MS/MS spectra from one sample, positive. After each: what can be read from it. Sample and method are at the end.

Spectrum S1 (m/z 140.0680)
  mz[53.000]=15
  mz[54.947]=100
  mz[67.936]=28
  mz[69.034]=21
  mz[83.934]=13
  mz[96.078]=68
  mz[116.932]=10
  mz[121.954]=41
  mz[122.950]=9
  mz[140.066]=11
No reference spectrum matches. Formula: undetermined. Mass differences fit CO2 to 96.078.

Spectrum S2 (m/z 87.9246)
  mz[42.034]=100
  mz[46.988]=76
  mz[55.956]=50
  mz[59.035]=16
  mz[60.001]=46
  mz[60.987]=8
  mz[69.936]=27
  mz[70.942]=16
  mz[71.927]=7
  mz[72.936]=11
Likely inorganic or metal-containing ion.

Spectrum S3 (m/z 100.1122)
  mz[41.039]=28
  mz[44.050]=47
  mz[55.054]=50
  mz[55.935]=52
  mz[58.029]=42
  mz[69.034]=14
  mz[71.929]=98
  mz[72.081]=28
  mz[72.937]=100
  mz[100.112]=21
Likely formula C6H13N ([M+H]+, ion C6H14N+). Some main peaks are unassigned, so the spectrum may be mixed.

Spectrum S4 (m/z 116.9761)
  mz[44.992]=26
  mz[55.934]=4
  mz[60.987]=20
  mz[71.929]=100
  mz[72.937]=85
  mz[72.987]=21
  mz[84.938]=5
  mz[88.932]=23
Likely inorganic or metal-containing ion.

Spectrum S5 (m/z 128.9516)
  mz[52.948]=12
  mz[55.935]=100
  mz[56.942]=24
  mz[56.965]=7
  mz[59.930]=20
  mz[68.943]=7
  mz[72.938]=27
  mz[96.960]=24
Likely inorganic or metal-containing ion.

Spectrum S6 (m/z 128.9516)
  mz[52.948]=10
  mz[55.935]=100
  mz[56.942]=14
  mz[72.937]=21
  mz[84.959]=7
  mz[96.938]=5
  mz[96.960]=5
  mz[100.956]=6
Likely inorganic or metal-containing ion.

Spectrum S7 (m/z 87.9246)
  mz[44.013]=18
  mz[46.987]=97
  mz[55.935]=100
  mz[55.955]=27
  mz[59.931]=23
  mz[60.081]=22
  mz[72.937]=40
Likely inorganic or metal-containing ion.

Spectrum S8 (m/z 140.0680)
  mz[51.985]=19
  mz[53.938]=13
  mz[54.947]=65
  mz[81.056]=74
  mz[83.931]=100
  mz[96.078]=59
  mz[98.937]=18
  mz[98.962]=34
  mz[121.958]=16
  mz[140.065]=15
Likely inorganic or metal-containing ion.

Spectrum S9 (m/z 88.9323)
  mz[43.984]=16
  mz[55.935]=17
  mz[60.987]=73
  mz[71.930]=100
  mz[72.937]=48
Likely inorganic or metal-containing ion.

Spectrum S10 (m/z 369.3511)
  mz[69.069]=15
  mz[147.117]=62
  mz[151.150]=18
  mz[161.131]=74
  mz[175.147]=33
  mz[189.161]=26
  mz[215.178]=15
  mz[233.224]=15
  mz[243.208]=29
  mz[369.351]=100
Composition C27H45+; not identified further.

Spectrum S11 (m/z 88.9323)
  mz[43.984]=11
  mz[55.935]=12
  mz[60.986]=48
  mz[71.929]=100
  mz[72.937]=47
Likely inorganic or metal-containing ion.

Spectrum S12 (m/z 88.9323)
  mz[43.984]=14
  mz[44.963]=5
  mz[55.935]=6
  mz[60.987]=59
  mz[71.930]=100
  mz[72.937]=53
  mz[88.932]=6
Likely inorganic or metal-containing ion.

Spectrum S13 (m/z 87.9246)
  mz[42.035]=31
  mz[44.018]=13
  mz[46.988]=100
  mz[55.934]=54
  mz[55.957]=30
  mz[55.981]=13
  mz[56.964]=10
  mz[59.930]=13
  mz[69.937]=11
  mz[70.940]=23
Likely inorganic or metal-containing ion.

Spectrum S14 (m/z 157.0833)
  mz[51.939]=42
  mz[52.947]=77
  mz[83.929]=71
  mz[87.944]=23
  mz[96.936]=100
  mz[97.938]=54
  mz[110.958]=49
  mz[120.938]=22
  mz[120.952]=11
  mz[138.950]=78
Likely inorganic or metal-containing ion.

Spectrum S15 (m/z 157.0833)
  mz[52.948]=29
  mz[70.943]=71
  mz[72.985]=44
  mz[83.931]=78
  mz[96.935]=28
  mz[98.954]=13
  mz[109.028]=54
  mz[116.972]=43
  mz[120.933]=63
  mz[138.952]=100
Likely inorganic or metal-containing ion. This scan alone may not settle the call.

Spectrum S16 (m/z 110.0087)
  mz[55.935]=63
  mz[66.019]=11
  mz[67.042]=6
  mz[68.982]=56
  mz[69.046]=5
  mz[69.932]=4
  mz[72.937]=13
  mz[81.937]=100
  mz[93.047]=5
Likely inorganic or metal-containing ion.

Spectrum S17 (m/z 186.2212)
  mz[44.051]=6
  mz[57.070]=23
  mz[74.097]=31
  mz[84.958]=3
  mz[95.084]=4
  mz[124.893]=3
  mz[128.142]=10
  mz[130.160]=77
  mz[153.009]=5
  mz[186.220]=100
Tentative composition C12H28N+. The call may need more than this one scan.

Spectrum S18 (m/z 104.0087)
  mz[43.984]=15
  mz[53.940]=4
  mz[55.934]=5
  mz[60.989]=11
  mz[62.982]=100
Likely inorganic or metal-containing ion.

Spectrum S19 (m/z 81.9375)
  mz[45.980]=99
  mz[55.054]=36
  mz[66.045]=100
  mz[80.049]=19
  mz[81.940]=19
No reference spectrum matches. Formula: undetermined.

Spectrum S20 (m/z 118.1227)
  mz[44.050]=70 = C2H6N+ (loss of C4H10O)
  mz[45.034]=34 = C2H5O+ (loss of C4H11N)
  mz[58.065]=89 = C3H8N+ (loss of C3H8O)
  mz[59.073]=100
  mz[71.930]=15
  mz[72.081]=52 = C4H10N+ (loss of C2H6O)
  mz[72.937]=30
  mz[74.097]=17 = C4H12N+ (loss of C2H4O)
  mz[100.112]=46 = C6H14N+ (loss of H2O)
  mz[118.122]=15 = C6H16NO+ (precursor)
[M+H]+ of C6H15NO, probably N,N-Diethylethanolamine, CCN(CC)CCO. Likely class: Organonitrogen compounds.
Candidates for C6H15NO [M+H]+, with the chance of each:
N,N-Diethylethanolamine, CCN(CC)CCO 79%
none of these 21%

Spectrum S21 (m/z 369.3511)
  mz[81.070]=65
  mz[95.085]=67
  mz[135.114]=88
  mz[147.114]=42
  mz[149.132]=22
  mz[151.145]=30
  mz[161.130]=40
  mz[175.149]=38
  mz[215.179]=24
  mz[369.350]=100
Composition C27H45+; not identified further. This scan alone may not settle the call.

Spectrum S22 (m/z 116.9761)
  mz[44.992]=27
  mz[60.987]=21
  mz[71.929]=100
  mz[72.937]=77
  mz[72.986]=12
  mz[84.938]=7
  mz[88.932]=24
Likely inorganic or metal-containing ion.

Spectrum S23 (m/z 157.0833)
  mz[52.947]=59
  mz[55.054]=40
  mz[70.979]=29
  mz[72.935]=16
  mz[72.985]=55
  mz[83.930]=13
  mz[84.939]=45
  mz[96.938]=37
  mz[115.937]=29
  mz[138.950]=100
Likely inorganic or metal-containing ion. This scan alone may not settle the call.

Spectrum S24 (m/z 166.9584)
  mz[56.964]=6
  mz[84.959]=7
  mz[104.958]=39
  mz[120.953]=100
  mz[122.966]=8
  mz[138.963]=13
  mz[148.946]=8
Likely inorganic or metal-containing ion.

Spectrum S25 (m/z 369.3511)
  mz[81.070]=52 = C6H9+
  mz[83.086]=43 = C6H11+
  mz[95.086]=52 = C7H11+
  mz[105.069]=23 = C8H9+
  mz[134.103]=24
  mz[135.118]=46
  mz[147.116]=67 = C11H15+
  mz[161.132]=100 = C12H17+
  mz[259.242]=26 = C19H31+
  mz[369.349]=100 = C27H45+ (precursor)
Composition C27H45+; not identified further. This scan alone may not settle the call.
Candidates, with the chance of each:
Cholesterol, CC(C)CCCC(C)C1CCC2C3CC=C4CC(O)CCC4(C)C3CCC12C as [M+H-H2O]+ 21%
5alpha-cholest-7-en-3beta-ol, CC(C)CCCC(C)C1CCC2C3=CCC4CC(O)CCC4(C)C3CCC21C as [M+H-H2O]+ 10%
9,10-seco-5,7,10(19)-cholestatriene, C=C1CCCCC1=CC=C1CCCC2(C)C1CCC2C(C)CCCC(C)C as [M+H]+ 5%
C=C(CCCC(C)C)C1CCC2C3CC=C4CCCCC4(C)C3CCC12C as [M+H]+ 3%
none of these 61%

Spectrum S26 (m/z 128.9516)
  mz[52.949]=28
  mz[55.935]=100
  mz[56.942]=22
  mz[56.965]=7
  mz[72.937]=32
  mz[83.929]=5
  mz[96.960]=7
Likely inorganic or metal-containing ion.

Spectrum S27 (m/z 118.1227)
  mz[44.050]=73 = C2H6N+ (loss of C4H10O)
  mz[45.035]=41
  mz[46.065]=11 = C2H8N+ (loss of C4H8O)
  mz[58.066]=68 = C3H8N+ (loss of C3H8O)
  mz[59.074]=100
  mz[72.081]=64 = C4H10N+ (loss of C2H6O)
  mz[72.937]=37
  mz[74.097]=21 = C4H12N+ (loss of C2H4O)
  mz[100.112]=26 = C6H14N+ (loss of H2O)
  mz[118.123]=22 = C6H16NO+ (precursor)
[M+H]+ of C6H15NO, probably N,N-Diethylethanolamine, CCN(CC)CCO. Likely class: Organonitrogen compounds.
Candidates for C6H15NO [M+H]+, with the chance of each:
N,N-Diethylethanolamine, CCN(CC)CCO 79%
none of these 21%

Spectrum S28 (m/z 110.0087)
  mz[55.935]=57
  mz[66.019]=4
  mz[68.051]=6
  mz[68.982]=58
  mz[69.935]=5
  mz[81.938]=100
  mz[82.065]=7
Likely inorganic or metal-containing ion.

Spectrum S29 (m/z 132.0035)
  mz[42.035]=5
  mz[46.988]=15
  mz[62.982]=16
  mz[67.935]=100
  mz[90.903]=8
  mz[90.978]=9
Likely inorganic or metal-containing ion.

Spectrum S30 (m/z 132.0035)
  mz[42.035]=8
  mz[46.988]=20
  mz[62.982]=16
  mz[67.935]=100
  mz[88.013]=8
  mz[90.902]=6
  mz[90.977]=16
Likely inorganic or metal-containing ion.

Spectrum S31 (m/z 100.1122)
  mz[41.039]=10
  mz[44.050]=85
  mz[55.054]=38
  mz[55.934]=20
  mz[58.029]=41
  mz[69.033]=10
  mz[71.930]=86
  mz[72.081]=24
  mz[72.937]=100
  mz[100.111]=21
Likely formula C6H13N ([M+H]+, ion C6H14N+). Some main peaks are unassigned, so the spectrum may be mixed.

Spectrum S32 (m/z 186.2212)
  mz[41.039]=15 = C3H5+
  mz[57.071]=48 = C4H9+
  mz[69.950]=4
  mz[74.097]=17 = C4H12N+
  mz[97.968]=6
  mz[100.931]=6
  mz[111.935]=6
  mz[130.158]=69 = C8H20N+ (loss of C4H8)
  mz[141.862]=4
  mz[186.221]=100 = C12H28N+ (precursor)
Tentative composition C12H28N+. The call may need more than this one scan.

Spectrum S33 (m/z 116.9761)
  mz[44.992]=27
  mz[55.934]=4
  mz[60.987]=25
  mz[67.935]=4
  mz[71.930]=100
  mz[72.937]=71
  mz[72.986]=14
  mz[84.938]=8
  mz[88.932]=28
Likely inorganic or metal-containing ion.

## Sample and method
Organism or sample type: Homo sapiens
Acquired on: 6545 Q-TOF LC/MS
Study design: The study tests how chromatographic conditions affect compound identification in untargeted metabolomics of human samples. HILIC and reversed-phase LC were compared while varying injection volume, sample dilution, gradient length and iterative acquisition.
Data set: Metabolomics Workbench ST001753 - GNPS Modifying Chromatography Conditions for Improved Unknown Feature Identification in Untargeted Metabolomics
